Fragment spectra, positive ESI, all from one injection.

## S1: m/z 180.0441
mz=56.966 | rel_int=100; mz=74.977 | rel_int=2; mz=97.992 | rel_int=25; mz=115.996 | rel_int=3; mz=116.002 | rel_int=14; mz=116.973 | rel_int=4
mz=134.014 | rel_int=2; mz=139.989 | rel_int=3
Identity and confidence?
Likely calcium adduct ion: CaC6H10N3O+. Retention time: 10.1 min.

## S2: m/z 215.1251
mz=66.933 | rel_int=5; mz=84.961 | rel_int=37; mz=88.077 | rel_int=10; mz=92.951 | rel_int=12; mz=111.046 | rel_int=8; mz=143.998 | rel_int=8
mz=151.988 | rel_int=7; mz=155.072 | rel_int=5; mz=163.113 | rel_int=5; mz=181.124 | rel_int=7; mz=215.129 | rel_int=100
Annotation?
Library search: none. Formula: undetermined. Retention time: 10.1 min.

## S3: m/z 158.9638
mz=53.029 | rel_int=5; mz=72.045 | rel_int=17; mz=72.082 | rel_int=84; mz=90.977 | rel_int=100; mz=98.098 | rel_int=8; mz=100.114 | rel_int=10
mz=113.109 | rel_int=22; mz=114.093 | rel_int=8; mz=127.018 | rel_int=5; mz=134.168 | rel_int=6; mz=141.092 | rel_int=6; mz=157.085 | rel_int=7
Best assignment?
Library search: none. Formula: undetermined. Retention time: 10.1 min.

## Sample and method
Species named by the depositors: Law enforcement seizures, Powder
Run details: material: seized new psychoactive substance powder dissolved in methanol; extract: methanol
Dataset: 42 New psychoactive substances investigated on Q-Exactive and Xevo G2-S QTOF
